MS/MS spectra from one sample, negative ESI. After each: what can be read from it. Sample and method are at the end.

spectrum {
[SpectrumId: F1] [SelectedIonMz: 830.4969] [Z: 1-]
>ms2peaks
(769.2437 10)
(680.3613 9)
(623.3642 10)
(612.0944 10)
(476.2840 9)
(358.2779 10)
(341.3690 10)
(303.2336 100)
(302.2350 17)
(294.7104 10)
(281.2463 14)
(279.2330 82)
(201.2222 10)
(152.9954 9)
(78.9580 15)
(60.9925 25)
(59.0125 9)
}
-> Probably PE 38:6, C43H74NO8P, as [M-H+HCOONa]-. Another ion of the same compound would help confirm this. tR 9.3 min.

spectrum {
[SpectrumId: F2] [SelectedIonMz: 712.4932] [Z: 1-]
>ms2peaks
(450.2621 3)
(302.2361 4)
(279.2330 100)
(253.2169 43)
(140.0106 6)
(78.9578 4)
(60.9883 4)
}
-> Likely formula C39H72NO8P ([M-H]-, ion C39H71NO8P-). Class: Glycerophospholipids. This scan alone may not settle the call. tR 9.2 min.

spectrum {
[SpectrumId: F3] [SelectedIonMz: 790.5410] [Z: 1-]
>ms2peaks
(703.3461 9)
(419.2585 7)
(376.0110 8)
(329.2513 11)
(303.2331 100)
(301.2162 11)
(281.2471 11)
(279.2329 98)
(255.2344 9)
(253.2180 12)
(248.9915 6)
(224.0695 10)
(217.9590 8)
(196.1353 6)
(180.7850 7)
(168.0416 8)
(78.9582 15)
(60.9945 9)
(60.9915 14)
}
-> Likely formula C45H78NO8P ([M-H]-, ion C45H77NO8P-). Class: Glycerophospholipids. tR 9.2 min.
Chance of each structure for C45H78NO8P [M-H]-: PE-NMe2(18:2(9Z,12Z)/20:4(8Z,11Z,14Z,17Z)), CCC=CCC=CCC=CCC=CCCCCCCC(=O)OC(COC(=O)CCCCCCCC=CCC=CCCCCC)COP(=O)(O)OCCN(C)C: 23%; PE-NMe2(20:4(8Z,11Z,14Z,17Z)/18:2(9Z,12Z)), CCC=CCC=CCC=CCC=CCCCCCCC(=O)OCC(COP(=O)(O)OCCN(C)C)OC(=O)CCCCCCCC=CCC=CCCCCC: 21%; none of these: 56%

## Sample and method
Species: Mus musculus
Acquired on: Thermo Q Exactive HF-X Orbitrap
Study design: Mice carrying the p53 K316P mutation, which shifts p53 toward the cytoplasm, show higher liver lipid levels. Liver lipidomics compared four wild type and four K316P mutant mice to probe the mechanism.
Sample metadata: material: liver; strain: C57BL/6J; genotype: p53 K316P mutant; extract: water/methanol/MTBE liquid-liquid partition; method: reversed phase C18 lipidomics, positive/negative switching
Study: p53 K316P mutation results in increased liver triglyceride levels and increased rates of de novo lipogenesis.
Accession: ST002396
